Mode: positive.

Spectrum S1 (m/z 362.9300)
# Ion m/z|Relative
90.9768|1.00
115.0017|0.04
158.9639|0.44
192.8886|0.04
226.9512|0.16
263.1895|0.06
Probably not a sample metabolite as such: salt cluster ion, C2H9O10SNa6+. RT 379 s.

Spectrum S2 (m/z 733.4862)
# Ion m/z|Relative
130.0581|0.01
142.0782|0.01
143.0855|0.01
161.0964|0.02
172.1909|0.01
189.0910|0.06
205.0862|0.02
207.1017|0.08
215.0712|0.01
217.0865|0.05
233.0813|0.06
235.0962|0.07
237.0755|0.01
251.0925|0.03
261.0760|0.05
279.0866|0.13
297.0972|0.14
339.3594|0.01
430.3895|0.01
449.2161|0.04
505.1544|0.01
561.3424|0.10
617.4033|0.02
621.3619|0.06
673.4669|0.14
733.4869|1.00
Precursor loses C2H4O2 to 673.4669. Low-mass fragments fit 143.0855 C11H11+. Candidate ion formulas, none certain: C40H70NaO10+ (score 0.11, explains 98%); C35H74O13P+ (score 0.11, explains 98%); C42H69O10+ (score 0.11, explains 98%). RT 382 s.

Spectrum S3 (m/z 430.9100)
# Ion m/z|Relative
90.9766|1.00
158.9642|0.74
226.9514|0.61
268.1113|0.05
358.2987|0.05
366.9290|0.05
Likely inorganic or metal-containing ion. RT 390 s.

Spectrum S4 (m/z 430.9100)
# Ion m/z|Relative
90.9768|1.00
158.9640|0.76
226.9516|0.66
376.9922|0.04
Likely inorganic or metal-containing ion. RT 378 s.

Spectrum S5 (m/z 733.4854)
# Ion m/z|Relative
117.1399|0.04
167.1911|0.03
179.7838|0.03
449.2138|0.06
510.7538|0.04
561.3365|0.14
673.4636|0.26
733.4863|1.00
Precursor loses C2H4O2 to 673.4636. Candidate ion formulas, none certain: C37H69N2O12+ (score 0.12, explains 61%). RT 374 s.

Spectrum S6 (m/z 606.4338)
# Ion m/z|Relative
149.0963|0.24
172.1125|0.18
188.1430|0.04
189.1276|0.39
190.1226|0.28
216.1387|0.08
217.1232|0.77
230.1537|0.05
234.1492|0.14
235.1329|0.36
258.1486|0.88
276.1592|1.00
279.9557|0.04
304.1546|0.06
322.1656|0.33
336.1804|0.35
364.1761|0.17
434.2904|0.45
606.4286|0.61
Low-mass fragments fit 172.1125 C12H14N+, 149.0963 C10H13O+. RT 363 s.

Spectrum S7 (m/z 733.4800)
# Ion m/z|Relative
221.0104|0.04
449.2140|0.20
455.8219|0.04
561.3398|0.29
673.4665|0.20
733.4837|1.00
Ion formula probably C37H73NaO10P+. What was isolated is the M+2 isotope of that ion. RT 370 s.

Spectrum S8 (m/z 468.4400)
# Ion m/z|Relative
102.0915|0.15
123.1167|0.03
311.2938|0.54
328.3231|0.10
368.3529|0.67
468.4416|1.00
Likely CCCCCCCCCCCCCCCCCC(=O)OCCN1C(C)(C)CC(O)CC1(C)C or a close isomer (C29H57NO3, [M+H]+). Class: Fatty Acyls. RT 356 s.
Chance of each structure for C29H57NO3 [M+H]+: 0.71 CCCCCCCCCCCCCCCCCC(=O)OCCN1C(C)(C)CC(O)CC1(C)C; 0.29 not listed
Peaks: 102.0915 C5H12NO+; 123.1167 C9H15+; 311.2938 C20H39O2+; 328.3231 C20H42NO2+; 368.3529 C23H46NO2+; 468.4416 C29H58NO3+ precursor

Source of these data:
Species: Bacillus subtilis
MS platform: Q Exactive
Sample: medium: LB; material: whole cells
Data set: Bacilus subtilis fungus interaction II
